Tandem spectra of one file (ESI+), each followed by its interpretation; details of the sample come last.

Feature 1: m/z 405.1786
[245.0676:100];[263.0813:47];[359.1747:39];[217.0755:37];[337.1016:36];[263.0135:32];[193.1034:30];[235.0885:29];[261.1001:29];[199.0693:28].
Losses from the precursor: CH2O2 to 359.1747. Ranked ion formulas (unconfirmed): C24H25N2O4+, score 0.63. The first would be C24H24N2O4 as [M+H]+. If C24H25N2O4+: fragments: 359.1747 C23H23N2O2+, 263.0813 C16H11N2O2+, 235.0885 C15H11N2O+, 217.0755 C15H9N2+, 199.0693 C8H11N2O4+, 193.1034 C15H13+. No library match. RT 83 s.

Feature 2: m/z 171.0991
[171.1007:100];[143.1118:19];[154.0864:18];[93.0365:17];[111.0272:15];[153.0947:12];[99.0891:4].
Best ion formula, uncertain: C9H15O3+. A better scan would help confirm this. RT 129 s.

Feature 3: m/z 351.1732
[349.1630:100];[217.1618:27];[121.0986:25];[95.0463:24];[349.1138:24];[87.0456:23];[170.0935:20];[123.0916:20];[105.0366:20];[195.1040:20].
Low-mass fragments fit 87.0456 C4H7O2+. Formula: undetermined. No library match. RT 182 s.

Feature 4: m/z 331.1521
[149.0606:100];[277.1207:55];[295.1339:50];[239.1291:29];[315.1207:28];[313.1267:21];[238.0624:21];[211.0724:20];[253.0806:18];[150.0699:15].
Best ion formula, uncertain: C19H23O5+. Confidence 0.55. RT 168 s.
Fragment ions: m/z 149.0606 C9H9O2+; m/z 239.1291 C13H19O4+ (loss of C6H4O); m/z 277.1207 C19H17O2+ (loss of 3 H2O); m/z 295.1339 C19H19O3+ (loss of 2 H2O); m/z 315.1207 C18H19O5+ (loss of CH4)

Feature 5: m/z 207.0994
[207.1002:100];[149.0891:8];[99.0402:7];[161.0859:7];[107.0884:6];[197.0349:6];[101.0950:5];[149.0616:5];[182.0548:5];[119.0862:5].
Best ion formula, uncertain: C10H16NaO3+. A better scan would help confirm this. RT 162 s.

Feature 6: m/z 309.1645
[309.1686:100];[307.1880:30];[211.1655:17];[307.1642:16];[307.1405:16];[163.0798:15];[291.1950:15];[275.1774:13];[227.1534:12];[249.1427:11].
Losses from the precursor: H2S to 275.1774, C2H4O2 to 249.1427. Formula: undetermined. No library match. RT 213 s.

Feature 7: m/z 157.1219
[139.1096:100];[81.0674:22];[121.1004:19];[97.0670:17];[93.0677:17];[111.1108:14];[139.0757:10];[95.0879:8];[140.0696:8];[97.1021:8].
Composition C9H17O2+; not identified further. A better scan would help confirm this. RT 190 s.

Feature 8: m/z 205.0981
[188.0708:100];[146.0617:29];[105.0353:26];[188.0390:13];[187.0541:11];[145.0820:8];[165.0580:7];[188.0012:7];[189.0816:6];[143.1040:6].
Tentatively Tryptophan, NC(Cc1c[nH]c2ccccc12)C(=O)O (C11H12N2O2, [M+H]+). Likely class: Indoles and derivatives. A better scan would help confirm this. Confidence 0.70. RT 80 s.
Fragment ions: m/z 105.0353 C7H5O+; m/z 146.0617 C9H8NO+ (loss of C2H5NO); m/z 188.0708 C11H10NO2+ (loss of NH3)
Structure candidates for C11H12N2O2 [M+H]+, most likely first: Tryptophan, NC(Cc1c[nH]c2ccccc12)C(=O)O, p=0.70; 2-(1H-indol-3-ylmethylamino)acetic acid, O=C(O)CNCc1c[nH]c2ccccc12, p=0.04; something else, p=0.26

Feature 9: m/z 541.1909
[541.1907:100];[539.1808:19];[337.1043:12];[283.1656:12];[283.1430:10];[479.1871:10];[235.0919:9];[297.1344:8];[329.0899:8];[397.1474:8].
Best ion formula, uncertain: C23H34NaO13+. This ion alone may not settle the call. Confidence 0.65. RT 155 s.
Fragment ions: m/z 235.0919 C11H16NaO4+; m/z 283.1656 C17H24NaO2+; m/z 297.1344 C15H21O6+; m/z 329.0899 C14H17O9+; m/z 337.1043 C20H17O5+; m/z 479.1871 C22H32NaO10+ (loss of CH2O3); m/z 541.1907 C23H34NaO13+ precursor

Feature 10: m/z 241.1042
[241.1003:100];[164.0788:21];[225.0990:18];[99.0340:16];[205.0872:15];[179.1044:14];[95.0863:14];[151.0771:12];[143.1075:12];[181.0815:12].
Low-mass fragments fit 95.0863 C7H11+. Formula: undetermined. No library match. RT 171 s.

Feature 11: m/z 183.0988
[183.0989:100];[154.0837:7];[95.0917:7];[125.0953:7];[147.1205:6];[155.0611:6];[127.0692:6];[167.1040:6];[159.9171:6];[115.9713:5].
Composition C8H16NaO3+; not identified further. This ion alone may not settle the call. RT 163 s.

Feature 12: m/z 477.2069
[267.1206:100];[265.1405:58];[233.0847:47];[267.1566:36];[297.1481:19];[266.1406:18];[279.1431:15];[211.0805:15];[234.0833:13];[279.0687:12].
C25H33O9+; most likely C25H32O9 as [M+H]+. No structure assigned. A better scan would help confirm this. Confidence 0.72. RT 200 s.
Fragment ions: m/z 211.0805 C7H15O7+; m/z 267.1206 C14H19O5+; m/z 267.1566 C15H23O4+; m/z 279.0687 C10H15O9+; m/z 279.1431 C12H23O7+; m/z 297.1481 C19H21O3+

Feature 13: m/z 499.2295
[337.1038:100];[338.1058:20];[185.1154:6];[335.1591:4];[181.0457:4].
C26H36NaO8+; most likely C13H18O4 as [2M+Na]+. No structure assigned. This ion alone may not settle the call. Confidence 0.73. RT 175 s.
Fragment ions: m/z 337.1038 C18H18NaO5+

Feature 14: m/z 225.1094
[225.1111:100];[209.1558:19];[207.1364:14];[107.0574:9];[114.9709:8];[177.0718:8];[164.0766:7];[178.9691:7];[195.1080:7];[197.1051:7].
Best ion formula, uncertain: C12H17O4+. A better scan would help confirm this. RT 211 s.

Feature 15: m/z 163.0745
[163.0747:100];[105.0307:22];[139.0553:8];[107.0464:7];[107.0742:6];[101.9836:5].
Composition C10H11O2+; not identified further. A better scan would help confirm this. RT 209 s.

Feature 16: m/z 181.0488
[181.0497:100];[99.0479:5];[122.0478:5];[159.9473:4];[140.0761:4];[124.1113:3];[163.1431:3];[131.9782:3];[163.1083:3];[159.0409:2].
Best ion formula, uncertain: C9H9O4+. A better scan would help confirm this. RT 172 s.

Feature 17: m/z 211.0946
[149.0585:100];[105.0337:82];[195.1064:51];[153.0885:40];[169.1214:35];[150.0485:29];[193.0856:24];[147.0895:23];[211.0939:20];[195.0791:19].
Composition C11H15O4+; not identified further. A better scan would help confirm this. Much of the strong signal is not assigned to this ion. RT 133 s.

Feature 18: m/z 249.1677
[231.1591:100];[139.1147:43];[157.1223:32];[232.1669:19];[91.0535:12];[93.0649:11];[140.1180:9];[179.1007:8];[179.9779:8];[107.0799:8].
Likely the lipid MG 9:0;O (C12H24O5, [M+H]+). Confidence 0.75. RT 183 s.
Fragment ions: m/z 91.0535 C7H7+; m/z 157.1223 C9H17O2+ (loss of C3H8O3); m/z 231.1591 C12H23O4+ (loss of H2O)

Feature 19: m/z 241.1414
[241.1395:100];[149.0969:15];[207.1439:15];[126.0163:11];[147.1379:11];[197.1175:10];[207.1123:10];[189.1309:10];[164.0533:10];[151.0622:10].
Low-mass fragments fit 147.1379 C8H19O2+. Formula: undetermined. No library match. RT 143 s.

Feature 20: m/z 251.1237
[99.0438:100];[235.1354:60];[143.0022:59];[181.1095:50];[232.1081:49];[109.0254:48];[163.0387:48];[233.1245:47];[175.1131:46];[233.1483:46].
Best ion formula, uncertain: C12H20NaO4+. This ion alone may not settle the call. RT 154 s.

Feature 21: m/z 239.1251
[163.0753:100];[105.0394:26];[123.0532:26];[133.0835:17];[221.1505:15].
C13H19O4+; most likely C13H18O4 as [M+H]+. No structure assigned. Likely class: Benzene and substituted derivatives. A better scan would help confirm this. Confidence 0.84. RT 100 s.
Fragment ions: m/z 163.0753 C10H11O2+ (loss of C3H8O2)
Structure candidates for C13H18O4 [M+H]+, most likely first: 1-(2-hydroxypropoxy)propan-2-yl benzoate, CC(O)COCC(C)OC(=O)c1ccccc1, p=0.29; 1-(1-hydroxypropan-2-yloxy)propan-2-yl benzoate, CC(CO)OCC(C)OC(=O)c1ccccc1, p=0.06; something else, p=0.65

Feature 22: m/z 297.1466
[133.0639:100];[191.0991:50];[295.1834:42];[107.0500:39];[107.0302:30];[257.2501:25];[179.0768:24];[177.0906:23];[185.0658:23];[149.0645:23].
Composition C19H21O3+; not identified further. A better scan would help confirm this. Much of the strong signal is not assigned to this ion. RT 220 s.

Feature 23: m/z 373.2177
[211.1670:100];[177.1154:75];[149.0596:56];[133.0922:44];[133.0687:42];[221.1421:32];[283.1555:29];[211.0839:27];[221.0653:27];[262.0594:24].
Best ion formula, uncertain: C19H33O7+. A better scan would help confirm this. Much of the strong signal is not assigned to this ion. RT 188 s.

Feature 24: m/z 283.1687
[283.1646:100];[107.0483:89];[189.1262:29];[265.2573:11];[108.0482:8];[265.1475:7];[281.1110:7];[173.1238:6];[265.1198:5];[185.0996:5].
Ranked ion formulas (unconfirmed): C19H23O2+, score 0.50. The first would be C19H22O2 as [M+H]+. If C19H23O2+: fragment formulas: 189.1262 C13H17O+, 107.0483 C7H7O+. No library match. RT 215 s.

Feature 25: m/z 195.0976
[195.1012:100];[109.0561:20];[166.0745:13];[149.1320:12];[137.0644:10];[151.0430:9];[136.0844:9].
Best ion formula, uncertain: C9H16NaO3+. A better scan would help confirm this. RT 147 s.

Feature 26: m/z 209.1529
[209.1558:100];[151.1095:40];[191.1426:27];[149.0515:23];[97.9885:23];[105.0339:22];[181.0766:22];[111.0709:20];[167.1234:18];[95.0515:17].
Best ion formula, uncertain: C13H21O2+. RT 175 s.

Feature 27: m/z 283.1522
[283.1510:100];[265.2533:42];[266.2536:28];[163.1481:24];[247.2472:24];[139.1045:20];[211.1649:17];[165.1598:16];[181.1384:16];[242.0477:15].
Best ion formula, uncertain: C15H23O5+. A better scan would help confirm this. Much of the strong signal is not assigned to this ion. RT 131 s.

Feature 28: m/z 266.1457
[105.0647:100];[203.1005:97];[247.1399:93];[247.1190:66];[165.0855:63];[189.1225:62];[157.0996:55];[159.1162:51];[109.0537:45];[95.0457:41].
Low-mass fragments fit 105.0647 C3H9N2O2+. Formula: undetermined. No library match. RT 123 s.

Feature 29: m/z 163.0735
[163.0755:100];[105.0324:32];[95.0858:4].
Composition C10H11O2+; not identified further. A better scan would help confirm this. Confidence 0.95. RT 130 s.
Fragment ions: m/z 105.0324 C7H5O+ (loss of C3H6O); m/z 163.0755 C10H11O2+ precursor
Structure candidates, most likely first: Allyl benzoate, C=CCOC(=O)c1ccccc1 as [M+H]+, p=0.30; Benzoylacetone, CC(=O)CC(=O)c1ccccc1 as [M+H]+, p=0.09; 3-hydroxypropyl benzoate, O=C(OCCCO)c1ccccc1 as [M+H-H2O]+, p=0.05; something else, p=0.56

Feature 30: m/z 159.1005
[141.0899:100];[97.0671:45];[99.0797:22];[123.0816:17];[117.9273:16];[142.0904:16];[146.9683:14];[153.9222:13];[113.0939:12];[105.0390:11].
Best ion formula, uncertain: C8H15O3+. A better scan would help confirm this. RT 98 s.

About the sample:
Organism or sample type: Homo sapiens
Acquired on: maXis
Study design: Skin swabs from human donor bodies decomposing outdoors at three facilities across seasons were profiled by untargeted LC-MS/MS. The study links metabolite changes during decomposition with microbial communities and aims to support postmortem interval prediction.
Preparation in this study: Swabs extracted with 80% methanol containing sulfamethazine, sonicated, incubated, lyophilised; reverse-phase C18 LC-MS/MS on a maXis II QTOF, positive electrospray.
Extract: 80% methanol
Method: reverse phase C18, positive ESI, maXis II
Material: skin swab
Treatment: decomposition of donor body outdoors
Clinical group: deceased
Title: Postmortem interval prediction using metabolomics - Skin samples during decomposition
